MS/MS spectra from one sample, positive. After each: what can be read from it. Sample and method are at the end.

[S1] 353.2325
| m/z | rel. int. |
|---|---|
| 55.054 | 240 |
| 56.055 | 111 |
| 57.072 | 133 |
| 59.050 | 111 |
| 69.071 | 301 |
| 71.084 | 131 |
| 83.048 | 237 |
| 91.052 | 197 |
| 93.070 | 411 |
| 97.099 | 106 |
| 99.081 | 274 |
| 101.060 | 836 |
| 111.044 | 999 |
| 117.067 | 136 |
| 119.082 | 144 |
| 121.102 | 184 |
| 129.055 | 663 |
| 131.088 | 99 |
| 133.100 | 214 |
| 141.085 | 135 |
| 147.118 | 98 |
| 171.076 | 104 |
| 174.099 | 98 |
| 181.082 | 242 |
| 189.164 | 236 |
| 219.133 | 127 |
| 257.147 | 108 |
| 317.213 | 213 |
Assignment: The ion is C20H33O5+. This scan alone may not settle the call. Elutes at 11.8 min.

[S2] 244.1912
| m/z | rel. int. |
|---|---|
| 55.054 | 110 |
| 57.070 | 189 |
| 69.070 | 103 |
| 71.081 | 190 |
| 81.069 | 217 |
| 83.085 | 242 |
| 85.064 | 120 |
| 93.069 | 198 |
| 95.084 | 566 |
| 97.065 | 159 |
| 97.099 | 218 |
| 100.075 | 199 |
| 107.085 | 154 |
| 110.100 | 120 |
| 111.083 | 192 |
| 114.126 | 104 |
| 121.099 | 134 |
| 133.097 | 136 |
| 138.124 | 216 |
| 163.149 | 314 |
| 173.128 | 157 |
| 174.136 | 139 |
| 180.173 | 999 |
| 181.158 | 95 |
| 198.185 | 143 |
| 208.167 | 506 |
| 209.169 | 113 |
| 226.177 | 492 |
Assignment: The ion is C13H26NO3+. This scan alone may not settle the call. Elutes at 13.1 min.

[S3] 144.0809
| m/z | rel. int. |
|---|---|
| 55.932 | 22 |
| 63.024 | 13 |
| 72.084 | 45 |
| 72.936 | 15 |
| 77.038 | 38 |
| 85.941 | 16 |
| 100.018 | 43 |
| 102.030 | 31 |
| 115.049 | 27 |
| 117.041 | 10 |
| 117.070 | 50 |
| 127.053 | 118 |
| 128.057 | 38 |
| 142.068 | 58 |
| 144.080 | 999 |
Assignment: The ion is C10H10N+. Elutes at 8.1 min.

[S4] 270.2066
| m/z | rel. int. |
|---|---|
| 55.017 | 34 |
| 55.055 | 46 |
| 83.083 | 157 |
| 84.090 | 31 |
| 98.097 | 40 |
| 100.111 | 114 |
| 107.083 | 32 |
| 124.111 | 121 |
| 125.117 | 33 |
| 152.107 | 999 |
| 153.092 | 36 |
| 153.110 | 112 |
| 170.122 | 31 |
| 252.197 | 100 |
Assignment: Tentative formulas, best first: C15H28NO3+ (43% of fragment height). The first would be C15H27NO3 as [M+H]+. Assuming C15H28NO3+: assigned ions: 252.197 C15H26NO2+, 152.107 C9H14NO+, 124.111 C8H14N+, 100.111 C6H14N+, 55.055 C4H7+. Elutes at 13.3 min.

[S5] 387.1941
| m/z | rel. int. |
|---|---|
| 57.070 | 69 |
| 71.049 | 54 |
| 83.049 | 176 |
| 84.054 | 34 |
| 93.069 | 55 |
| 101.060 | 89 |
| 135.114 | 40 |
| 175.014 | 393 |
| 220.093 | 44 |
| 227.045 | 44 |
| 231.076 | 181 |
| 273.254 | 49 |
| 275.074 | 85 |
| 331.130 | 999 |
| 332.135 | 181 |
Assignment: Precursor loses C4H8 to 331.130. Small ions: 101.060 C5H9O2+, 93.069 C7H9+, 71.049 C4H7O+, 57.070 C4H9+. Elutes at 14.3 min.

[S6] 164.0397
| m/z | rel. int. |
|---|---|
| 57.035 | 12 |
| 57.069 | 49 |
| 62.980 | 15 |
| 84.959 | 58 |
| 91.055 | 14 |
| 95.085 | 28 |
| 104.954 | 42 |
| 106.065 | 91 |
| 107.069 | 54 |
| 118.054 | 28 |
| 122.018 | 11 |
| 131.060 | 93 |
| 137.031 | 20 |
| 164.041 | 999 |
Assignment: Small ions: 131.060 C8H7N2+, 91.055 C7H7+. Elutes at 9.8 min.

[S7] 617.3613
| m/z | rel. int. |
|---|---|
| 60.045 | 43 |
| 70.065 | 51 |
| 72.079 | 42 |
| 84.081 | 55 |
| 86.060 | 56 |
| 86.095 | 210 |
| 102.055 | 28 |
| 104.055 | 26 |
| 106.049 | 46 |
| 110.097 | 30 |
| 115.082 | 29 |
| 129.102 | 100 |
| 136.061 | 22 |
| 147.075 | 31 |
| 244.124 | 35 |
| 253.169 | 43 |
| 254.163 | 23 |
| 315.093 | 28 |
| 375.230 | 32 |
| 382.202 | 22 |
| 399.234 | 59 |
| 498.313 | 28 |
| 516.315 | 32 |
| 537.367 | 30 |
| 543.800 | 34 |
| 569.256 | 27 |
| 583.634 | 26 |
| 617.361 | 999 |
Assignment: Small ions: 147.075 C5H11N2O3+, 129.102 C6H13N2O+, 110.097 C7H12N+, 106.049 C3H8NO3+, 102.055 C4H8NO2+, 86.060 C4H8NO+, 84.081 C5H10N+, 70.065 C4H8N+, 60.045 C2H6NO+. Elutes at 8.4 min.

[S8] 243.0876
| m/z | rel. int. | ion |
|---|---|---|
| 55.053 | 20 |  |
| 77.041 | 19 |  |
| 97.010 | 17 |  |
| 111.080 | 19 |  |
| 153.974 | 34 |  |
| 170.073 | 13 |  |
| 171.113 | 25 |  |
| 172.086 | 257 | C10H10N3+ |
| 198.066 | 367 | C11H8N3O+ |
| 198.187 | 24 |  |
| 199.069 | 61 |  |
| 200.079 | 112 |  |
| 204.075 | 13 |  |
| 227.061 | 23 |  |
| 228.160 | 48 |  |
| 243.087 | 999 | C12H11N4O2+ precursor |
Assignment: [M+H]+ of C12H10N4O2; best candidate, uncertain: lumichrome, Cc1cc2nc3[nH]c(=O)[nH]c(=O)c3nc2cc1C. This scan alone may not settle the call. Estimated probability 0.52. Elutes at 10.5 min.
Candidates for C12H10N4O2 [M+H]+, with the chance of each: lumichrome, Cc1cc2nc3[nH]c(=O)[nH]c(=O)c3nc2cc1C (0.52) | 6,7-dimethyl-1H-benzo[g]pteridine-2,4-dione, Cc1ccc2nc3[nH]c(=O)[nH]c(=O)c3nc2c1C (0.04) | Cc1ccc(-c2cnn3c(=O)[nH]c(=O)[nH]c23)cc1 (0.03) | other (0.41)

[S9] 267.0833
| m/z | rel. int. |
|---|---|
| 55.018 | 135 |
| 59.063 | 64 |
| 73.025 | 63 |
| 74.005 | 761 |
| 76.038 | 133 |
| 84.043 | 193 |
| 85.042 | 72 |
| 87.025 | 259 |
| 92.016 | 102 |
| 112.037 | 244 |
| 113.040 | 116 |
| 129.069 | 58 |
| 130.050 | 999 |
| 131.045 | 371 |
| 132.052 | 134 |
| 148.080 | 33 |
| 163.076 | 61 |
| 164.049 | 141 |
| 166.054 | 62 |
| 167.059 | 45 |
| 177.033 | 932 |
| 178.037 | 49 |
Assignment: Small ions: 130.050 C5H8NO3+, 129.069 C10H9+, 55.018 C3H3O+. Tentative formulas, best first: C9H19N2O3S2+ (62% of fragment height). Elutes at 9.2 min.

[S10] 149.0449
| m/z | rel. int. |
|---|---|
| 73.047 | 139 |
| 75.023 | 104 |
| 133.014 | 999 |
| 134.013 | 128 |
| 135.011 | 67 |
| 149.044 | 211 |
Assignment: Tentative formulas, best first: C6H13S2+ (44% of fragment height). Elutes at 10.2 min.

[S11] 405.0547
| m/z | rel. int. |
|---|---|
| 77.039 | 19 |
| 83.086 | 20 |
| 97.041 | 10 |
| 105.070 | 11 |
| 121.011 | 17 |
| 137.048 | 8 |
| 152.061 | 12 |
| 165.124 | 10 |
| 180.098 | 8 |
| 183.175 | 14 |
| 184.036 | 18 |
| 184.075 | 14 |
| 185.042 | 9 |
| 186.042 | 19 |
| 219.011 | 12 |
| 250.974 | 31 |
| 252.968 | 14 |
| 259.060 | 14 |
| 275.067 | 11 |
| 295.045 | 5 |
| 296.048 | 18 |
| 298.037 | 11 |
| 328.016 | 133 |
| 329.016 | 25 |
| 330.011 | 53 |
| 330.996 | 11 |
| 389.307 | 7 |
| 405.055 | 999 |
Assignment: Small ions: 105.070 C8H9+, 83.086 C6H11+, 77.039 C6H5+. Elutes at 14.1 min.

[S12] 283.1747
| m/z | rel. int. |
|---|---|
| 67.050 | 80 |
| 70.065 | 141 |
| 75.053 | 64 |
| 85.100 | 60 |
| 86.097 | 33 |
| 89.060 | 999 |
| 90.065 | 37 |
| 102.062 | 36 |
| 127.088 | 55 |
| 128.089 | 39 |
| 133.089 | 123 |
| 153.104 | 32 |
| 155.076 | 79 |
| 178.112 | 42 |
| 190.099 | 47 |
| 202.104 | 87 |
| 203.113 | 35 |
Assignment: Small ions: 89.060 C4H9O2+, 70.065 C4H8N+. Elutes at 7.7 min.

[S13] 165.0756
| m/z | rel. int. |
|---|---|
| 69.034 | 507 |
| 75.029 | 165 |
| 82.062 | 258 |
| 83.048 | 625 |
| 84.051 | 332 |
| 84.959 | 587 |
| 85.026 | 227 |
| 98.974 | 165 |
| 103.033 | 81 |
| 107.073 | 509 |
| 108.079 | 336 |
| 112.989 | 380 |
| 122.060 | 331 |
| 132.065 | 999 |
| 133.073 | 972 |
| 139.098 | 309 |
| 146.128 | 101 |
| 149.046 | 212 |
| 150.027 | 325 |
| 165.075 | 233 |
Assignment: Ion formula probably C6H13O5+. This scan alone may not settle the call. Elutes at 10.2 min.

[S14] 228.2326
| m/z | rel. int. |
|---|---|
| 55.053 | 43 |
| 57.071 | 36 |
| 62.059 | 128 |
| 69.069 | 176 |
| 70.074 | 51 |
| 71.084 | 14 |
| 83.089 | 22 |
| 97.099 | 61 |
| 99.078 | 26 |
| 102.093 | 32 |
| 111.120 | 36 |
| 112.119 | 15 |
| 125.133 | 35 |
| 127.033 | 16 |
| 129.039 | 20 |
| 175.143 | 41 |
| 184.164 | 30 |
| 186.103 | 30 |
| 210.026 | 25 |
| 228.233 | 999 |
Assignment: Ion formula probably C14H30NO+. The call may need more than this one scan. Elutes at 10.8 min.

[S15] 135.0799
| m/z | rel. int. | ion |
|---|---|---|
| 79.052 | 135 |  |
| 81.938 | 75 |  |
| 91.054 | 445 | C7H7+ |
| 105.072 | 147 |  |
| 107.085 | 999 | C8H11+ |
| 108.088 | 266 |  |
| 118.003 | 81 |  |
| 118.917 | 84 |  |
| 120.038 | 100 |  |
| 135.081 | 34 | C9H11O+ precursor |
Assignment: C9H11O+; most likely C9H10O as [M+H]+. No structure assigned. Likely class: Benzene and substituted derivatives. This scan alone may not settle the call. Estimated probability 0.90. Elutes at 10.3 min.
Candidates for C9H10O [M+H]+, with the chance of each: 3,4-Dimethylbenzaldehyde, Cc1ccc(C=O)cc1C (0.09) | 2,4-Dimethylbenzaldehyde, Cc1ccc(C=O)c(C)c1 (0.09) | other (0.82)

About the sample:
Sample origin: Homo sapiens
MS platform: 6545 Q-TOF LC/MS
Run details: material: lung cancer cell lysate; dose: 10 uM; strain: A549; treatment: DRB18; time: 48 hours
Study: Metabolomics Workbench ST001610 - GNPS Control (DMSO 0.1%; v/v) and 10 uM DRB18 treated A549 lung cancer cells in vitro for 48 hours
